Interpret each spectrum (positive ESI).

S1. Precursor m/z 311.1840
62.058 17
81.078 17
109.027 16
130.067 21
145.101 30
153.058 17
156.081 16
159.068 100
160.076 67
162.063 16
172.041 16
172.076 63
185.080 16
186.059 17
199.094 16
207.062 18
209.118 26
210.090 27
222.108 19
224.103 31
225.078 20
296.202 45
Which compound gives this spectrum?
Ion formula probably C17H27O5+. This scan alone may not settle the call. Much of the strong signal is not assigned to this ion. tR 5.8 min.

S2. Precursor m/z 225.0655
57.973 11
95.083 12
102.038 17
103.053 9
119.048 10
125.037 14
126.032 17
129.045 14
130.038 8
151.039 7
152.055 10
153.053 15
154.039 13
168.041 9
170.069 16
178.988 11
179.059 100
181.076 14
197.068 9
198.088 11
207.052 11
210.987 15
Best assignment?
Likely formula C13H8N2O2 ([M+H]+, ion C13H9N2O2+). Much of the strong signal is not assigned to this ion. tR 6.2 min.

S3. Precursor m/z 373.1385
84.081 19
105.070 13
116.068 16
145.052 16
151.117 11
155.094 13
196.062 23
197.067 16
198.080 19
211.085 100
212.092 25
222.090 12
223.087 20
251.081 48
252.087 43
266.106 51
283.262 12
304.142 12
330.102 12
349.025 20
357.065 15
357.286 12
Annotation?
Losses from the precursor: C6H10O5 to 211.085. Small ions: 105.070 C8H9+, 84.081 C5H10N+. Possible markers: 84.081 (lysine or pipecolate immonium). Ranked ion formulas (unconfirmed): C19H21N2O6+ (76% of fragment height). tR 6.4 min.

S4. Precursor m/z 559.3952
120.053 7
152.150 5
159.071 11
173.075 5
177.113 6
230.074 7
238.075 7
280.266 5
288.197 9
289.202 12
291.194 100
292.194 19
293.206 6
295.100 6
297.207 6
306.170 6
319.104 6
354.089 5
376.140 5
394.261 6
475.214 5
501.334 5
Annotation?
Ion formula probably C32H56NaO6+. This scan alone may not settle the call. Estimated probability 0.72. tR 6.8 min.
Assigned peaks: m/z 297.207 C17H29O4+; m/z 289.202 C15H29O5+

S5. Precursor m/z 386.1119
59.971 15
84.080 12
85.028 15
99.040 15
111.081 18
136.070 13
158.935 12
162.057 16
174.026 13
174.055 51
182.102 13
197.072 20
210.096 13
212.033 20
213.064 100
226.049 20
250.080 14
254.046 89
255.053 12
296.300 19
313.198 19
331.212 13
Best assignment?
Small ions: 111.081 C7H11O+, 85.028 C4H5O2+, 84.080 C5H10N+. tR 6.8 min.

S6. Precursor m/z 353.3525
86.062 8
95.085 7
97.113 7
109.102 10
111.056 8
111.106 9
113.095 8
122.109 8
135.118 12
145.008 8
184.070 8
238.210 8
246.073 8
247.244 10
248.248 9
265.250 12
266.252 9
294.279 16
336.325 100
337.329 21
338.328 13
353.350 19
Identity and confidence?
Likely formula C22H44N2O ([M+H]+, ion C22H45N2O+). Estimated probability 0.86. tR 6.9 min.
Assigned peaks: m/z 353.350 C22H45N2O+ (precursor); m/z 336.325 C22H42NO+ loss of NH3; m/z 294.279 C19H36NO+ loss of C3H9N; m/z 135.118 C10H15+; m/z 113.095 C7H13O+; m/z 109.102 C8H13+; m/z 95.085 C7H11+

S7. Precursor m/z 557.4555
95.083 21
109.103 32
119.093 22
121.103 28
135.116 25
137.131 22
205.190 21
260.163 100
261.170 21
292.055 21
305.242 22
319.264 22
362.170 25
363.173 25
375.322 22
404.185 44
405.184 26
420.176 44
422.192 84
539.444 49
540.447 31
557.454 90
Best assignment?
Losses from the precursor: H2O to 539.444. tR 6.9 min.

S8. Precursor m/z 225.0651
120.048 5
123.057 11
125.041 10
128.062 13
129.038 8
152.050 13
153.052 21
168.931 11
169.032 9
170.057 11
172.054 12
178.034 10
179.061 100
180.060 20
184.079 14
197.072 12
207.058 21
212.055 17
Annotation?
[M+H]+ of C13H8N2O2; best candidate, uncertain: phenazine-1-carboxylic acid, O=C(O)c1cccc2nc3ccccc3nc12. Estimated probability 0.54. tR 7.0 min.
Assigned peaks: m/z 197.072 C12H9N2O+ loss of CO; m/z 179.061 C12H7N2+ loss of CH2O2; m/z 152.050 C11H6N+ loss of C2H3NO2
Structure candidates for C13H8N2O2 [M+H]+, most likely first: 0.54 phenazine-1-carboxylic acid, O=C(O)c1cccc2nc3ccccc3nc12; 0.46 something else

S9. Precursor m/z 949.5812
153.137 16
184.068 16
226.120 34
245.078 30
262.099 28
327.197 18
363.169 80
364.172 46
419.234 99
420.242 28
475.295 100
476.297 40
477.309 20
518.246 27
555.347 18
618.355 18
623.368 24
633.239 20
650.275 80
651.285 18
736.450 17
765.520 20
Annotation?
Ion formula probably C56H87O8P2+. Another ion of the same compound would help confirm this. Estimated probability 0.63. tR 8.2 min.

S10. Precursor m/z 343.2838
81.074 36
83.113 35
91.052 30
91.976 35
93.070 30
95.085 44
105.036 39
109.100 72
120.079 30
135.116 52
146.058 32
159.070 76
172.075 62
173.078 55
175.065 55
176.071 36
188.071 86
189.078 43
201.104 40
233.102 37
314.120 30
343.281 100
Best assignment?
Small ions: 95.085 C7H11+, 93.070 C7H9+. tR 8.3 min.

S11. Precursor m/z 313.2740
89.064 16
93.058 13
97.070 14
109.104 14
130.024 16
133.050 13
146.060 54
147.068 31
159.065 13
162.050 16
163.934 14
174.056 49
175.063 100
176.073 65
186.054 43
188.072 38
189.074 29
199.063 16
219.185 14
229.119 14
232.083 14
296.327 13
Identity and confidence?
Ion formula probably C19H37O3+. The call may need more than this one scan. Much of the strong signal is not assigned to this ion. tR 8.4 min.

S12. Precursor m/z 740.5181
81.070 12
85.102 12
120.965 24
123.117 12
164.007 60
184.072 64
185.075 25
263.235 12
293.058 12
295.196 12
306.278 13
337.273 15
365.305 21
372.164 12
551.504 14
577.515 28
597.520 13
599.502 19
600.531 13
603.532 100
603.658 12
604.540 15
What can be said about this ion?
Ion formula probably C39H76NNaO8P+. Estimated probability 0.57. tR 8.9 min.
Assigned peaks: m/z 603.532 C37H72NaO4+; m/z 600.531 C37H71NNaO3+; m/z 599.502 C37H68NaO4+; m/z 597.520 C38H70NaO3+; m/z 123.117 C9H15+; m/z 85.102 C6H13+; m/z 81.070 C6H9+

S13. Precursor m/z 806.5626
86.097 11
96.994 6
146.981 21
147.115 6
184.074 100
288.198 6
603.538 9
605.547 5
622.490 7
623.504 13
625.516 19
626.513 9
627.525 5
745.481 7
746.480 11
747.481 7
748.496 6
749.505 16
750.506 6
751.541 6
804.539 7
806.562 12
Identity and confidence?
Likely formula C46H80NO8P ([M+H]+, ion C46H81NO8P+). Class: Glycerophospholipids. This scan alone may not settle the call. Estimated probability 0.84. tR 9.0 min.
Assigned peaks: m/z 806.562 C46H81NO8P+ (precursor); m/z 750.506 C42H73NO8P+ loss of C4H8; m/z 749.505 C43H74O8P+ loss of C3H7N; m/z 748.496 C42H71NO8P+ loss of C4H10; m/z 288.198 C18H26NO2+; m/z 184.074 C5H15NO4P+; m/z 86.097 C5H12N+

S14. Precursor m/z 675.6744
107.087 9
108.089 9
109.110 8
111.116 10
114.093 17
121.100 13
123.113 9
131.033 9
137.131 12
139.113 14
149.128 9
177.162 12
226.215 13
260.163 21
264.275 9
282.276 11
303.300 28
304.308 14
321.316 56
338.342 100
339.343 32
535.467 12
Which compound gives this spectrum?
The ion is C44H87N2O2+. This scan alone may not settle the call. Estimated probability 0.95. tR 9.9 min.
Assigned peaks: m/z 338.342 C22H44NO+; m/z 321.316 C22H41O+; m/z 303.300 C17H39N2O2+; m/z 226.215 C14H28NO+; m/z 149.128 C6H17N2O2+; m/z 139.113 C9H15O+; m/z 137.131 C10H17+; m/z 121.100 C9H13+; m/z 114.093 C6H12NO+; m/z 111.116 C8H15+

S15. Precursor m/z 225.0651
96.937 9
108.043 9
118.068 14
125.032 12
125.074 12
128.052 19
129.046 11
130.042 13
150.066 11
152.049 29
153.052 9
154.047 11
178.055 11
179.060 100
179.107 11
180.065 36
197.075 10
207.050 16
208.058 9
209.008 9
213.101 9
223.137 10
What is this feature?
[M+H]+ of C13H8N2O2; best candidate, uncertain: phenazine-1-carboxylic acid, O=C(O)c1cccc2nc3ccccc3nc12. Much of the strong signal is not assigned to this ion. tR 10.1 min.

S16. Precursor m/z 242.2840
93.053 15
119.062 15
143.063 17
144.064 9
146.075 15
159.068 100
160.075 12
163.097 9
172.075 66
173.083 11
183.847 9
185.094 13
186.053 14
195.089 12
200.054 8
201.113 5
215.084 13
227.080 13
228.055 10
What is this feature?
Ion formula probably C16H36N+. Much of the strong signal is not assigned to this ion. tR 10.3 min.

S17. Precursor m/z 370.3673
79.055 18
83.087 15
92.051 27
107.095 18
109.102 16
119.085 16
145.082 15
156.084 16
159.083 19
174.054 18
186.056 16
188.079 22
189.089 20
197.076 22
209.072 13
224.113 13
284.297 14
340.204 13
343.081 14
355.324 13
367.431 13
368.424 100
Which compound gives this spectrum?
Small ions: 119.085 C9H11+, 109.102 C8H13+, 92.051 C6H6N+, 79.055 C6H7+. tR 10.4 min.

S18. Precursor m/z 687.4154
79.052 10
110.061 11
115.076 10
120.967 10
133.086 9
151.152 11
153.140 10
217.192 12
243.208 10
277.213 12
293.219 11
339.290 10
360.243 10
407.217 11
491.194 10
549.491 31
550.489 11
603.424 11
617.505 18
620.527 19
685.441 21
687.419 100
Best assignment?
Small ions: 115.076 C6H11O2+, 110.061 C6H8NO+. tR 10.7 min.

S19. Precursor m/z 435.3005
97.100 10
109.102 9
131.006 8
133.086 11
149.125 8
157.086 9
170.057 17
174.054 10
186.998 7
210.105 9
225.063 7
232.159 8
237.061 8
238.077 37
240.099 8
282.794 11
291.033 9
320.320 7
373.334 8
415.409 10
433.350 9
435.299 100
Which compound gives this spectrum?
Small ions: 109.102 C8H13+. tR 10.7 min.

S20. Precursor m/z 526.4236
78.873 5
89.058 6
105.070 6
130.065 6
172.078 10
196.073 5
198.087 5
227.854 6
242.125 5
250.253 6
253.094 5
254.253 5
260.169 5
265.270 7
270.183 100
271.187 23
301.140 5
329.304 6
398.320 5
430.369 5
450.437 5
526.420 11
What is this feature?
Small ions: 130.065 C9H8N+, 105.070 C8H9+. tR 10.9 min.

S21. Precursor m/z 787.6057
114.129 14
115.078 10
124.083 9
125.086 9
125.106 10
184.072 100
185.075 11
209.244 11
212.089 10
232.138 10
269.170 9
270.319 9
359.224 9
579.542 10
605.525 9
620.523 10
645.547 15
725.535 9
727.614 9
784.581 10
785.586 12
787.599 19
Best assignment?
Ion formula probably C44H85NO8P+. The selected precursor is its M+1 isotope peak. Estimated probability 0.85. tR 12.4 min.

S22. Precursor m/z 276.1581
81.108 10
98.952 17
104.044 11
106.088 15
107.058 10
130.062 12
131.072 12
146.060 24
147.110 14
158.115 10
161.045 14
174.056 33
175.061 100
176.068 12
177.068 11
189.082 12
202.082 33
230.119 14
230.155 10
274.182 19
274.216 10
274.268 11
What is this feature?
Ion formula probably C16H22NO3+. tR 12.8 min.

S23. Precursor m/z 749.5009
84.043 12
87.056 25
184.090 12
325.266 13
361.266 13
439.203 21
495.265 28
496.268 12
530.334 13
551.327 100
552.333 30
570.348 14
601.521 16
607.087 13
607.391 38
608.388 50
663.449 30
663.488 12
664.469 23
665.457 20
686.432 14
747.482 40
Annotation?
Small ions: 87.056 C3H7N2O+. tR 12.9 min.

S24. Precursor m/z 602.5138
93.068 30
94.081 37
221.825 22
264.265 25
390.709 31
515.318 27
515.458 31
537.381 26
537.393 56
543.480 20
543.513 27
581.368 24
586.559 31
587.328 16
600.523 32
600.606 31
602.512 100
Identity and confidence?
Ion formula probably C36H69NNaO4+. Another ion of the same compound would help confirm this. tR 13.0 min.

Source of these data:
Organism listed for the study: Homo sapiens
Mass spectrometer: maXis
Preparation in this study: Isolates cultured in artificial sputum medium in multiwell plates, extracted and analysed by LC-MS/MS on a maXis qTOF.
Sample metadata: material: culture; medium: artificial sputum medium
Title: CF Strains ASM Media
